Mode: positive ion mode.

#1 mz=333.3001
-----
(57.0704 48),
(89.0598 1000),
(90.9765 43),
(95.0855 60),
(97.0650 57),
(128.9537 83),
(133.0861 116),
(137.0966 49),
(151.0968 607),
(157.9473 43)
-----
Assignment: [M+H]+ of C19H40O4; a weak lead is 2-[2-(2-tridecoxyethoxy)ethoxy]ethanol, CCCCCCCCCCCCCOCCOCCOCCO or something close to it. Likely class: Organooxygen compounds. It comes off at 6.2 min.
Peak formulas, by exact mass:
  m/z 151.0968 C6H15O4+ (C13H26 lost)
  m/z 137.0966 C9H13O+ (C10H28O3 lost)
  m/z 97.0650 C6H9O+
  m/z 95.0855 C7H11+
  m/z 57.0704 C4H9+
Ranked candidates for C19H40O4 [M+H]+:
  2-[2-(2-tridecoxyethoxy)ethoxy]ethanol, CCCCCCCCCCCCCOCCOCCOCCO, p=0.69
  something else, p=0.31

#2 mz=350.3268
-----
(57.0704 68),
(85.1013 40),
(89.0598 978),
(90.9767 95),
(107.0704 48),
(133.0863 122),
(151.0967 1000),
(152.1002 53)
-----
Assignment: [M+NH4]+ of C19H40O4; a weak lead is 2-[2-(2-tridecoxyethoxy)ethoxy]ethanol, CCCCCCCCCCCCCOCCOCCOCCO or something close to it. Likely class: Organooxygen compounds. It comes off at 6.2 min.
Peak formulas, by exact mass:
  m/z 151.0967 C6H15O4+ (C13H29N lost)
  m/z 107.0704 C4H11O3+
  m/z 85.1013 C6H13+
  m/z 57.0704 C4H9+
Ranked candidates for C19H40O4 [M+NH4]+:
  2-[2-(2-tridecoxyethoxy)ethoxy]ethanol, CCCCCCCCCCCCCOCCOCCOCCO, p=0.50
  2-[2-(2-tridecan-2-yloxyethoxy)ethoxy]ethanol, CCCCCCCCCCCC(C)OCCOCCOCCO, p=0.09
  something else, p=0.41

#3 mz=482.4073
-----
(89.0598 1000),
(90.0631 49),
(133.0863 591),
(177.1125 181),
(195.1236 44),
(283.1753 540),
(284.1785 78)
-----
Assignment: Ion C25H56NO7+, likely [M+NH4]+ of C25H52O7; structure open. Likely class: Organooxygen compounds. It comes off at 6.2 min.
Peak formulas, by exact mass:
  m/z 283.1753 C12H27O7+ (C13H29N lost)
  m/z 195.1236 C8H19O5+
Ranked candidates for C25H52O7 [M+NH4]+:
  CCCCCCCCCCCCCOCCOCCOCCOCCOCCOCCO, p=0.27
  CCCCCCCCCCCC(C)OCCOCCOCCOCCOCCOCCO (in silico), p=0.08
  something else, p=0.65

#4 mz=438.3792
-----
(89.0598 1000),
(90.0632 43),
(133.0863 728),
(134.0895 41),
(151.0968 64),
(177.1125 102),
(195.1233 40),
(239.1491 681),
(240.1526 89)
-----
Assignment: Ion C23H52NO6+, likely [M+NH4]+ of C23H48O6; structure open. Likely class: Organooxygen compounds. It comes off at 6.2 min.
Peak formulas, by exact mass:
  m/z 239.1491 C10H23O6+ (C13H29N lost)
  m/z 195.1233 C8H19O5+
  m/z 151.0968 C6H15O4+
Ranked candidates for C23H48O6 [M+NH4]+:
  2-[2-[2-[2-(2-tridecoxyethoxy)ethoxy]ethoxy]ethoxy]ethanol, CCCCCCCCCCCCCOCCOCCOCCOCCOCCO, p=0.20
  CCCCCCCCCCCC(C)OCCOCCOCCOCCOCCO (in silico), p=0.11
  something else, p=0.69

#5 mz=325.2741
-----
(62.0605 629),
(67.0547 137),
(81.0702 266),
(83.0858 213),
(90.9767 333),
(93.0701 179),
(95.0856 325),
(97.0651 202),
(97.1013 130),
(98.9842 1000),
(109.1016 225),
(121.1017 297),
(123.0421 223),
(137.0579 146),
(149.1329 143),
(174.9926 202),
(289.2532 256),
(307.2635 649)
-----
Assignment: Ion formula probably C20H37O3+. This scan alone may not settle the call. It comes off at 6.2 min.
Peak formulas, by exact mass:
  m/z 307.2635 C20H35O2+ (H2O lost)
  m/z 289.2532 C20H33O+ (2 H2O lost)
  m/z 149.1329 C11H17+ (C9H20O3 lost)
  m/z 121.1017 C9H13+
  m/z 109.1016 C8H13+
  m/z 97.1013 C7H13+
  m/z 97.0651 C6H9O+
  m/z 95.0856 C7H11+
  m/z 93.0701 C7H9+
  m/z 83.0858 C6H11+
  m/z 81.0702 C6H9+
  m/z 67.0547 C5H7+

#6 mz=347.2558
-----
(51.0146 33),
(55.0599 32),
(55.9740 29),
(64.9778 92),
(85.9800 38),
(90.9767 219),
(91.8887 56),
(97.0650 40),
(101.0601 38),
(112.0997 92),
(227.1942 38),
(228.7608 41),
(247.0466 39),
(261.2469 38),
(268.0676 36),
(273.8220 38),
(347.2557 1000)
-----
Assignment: Ion formula probably C20H36NaO3+. This ion alone may not settle the call. It comes off at 6.2 min.

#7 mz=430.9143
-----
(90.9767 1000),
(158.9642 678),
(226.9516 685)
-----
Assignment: Probably not a sample metabolite as such: salt cluster ion, C6H6O12Na7+. It comes off at 6.2 min.

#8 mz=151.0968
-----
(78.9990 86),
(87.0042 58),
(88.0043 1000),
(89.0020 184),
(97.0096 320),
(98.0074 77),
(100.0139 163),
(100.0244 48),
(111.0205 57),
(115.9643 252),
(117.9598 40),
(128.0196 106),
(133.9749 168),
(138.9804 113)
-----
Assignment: Ion formula probably C6H15O4+. Much of the strong signal is not assigned to this ion. It comes off at 6.2 min.

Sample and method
Sample origin: Homo sapiens
MS platform: Q Exactive
Study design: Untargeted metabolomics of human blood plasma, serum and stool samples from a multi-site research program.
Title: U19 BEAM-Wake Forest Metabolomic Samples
Keywords: Serum, Plasma, Fecal
MassIVE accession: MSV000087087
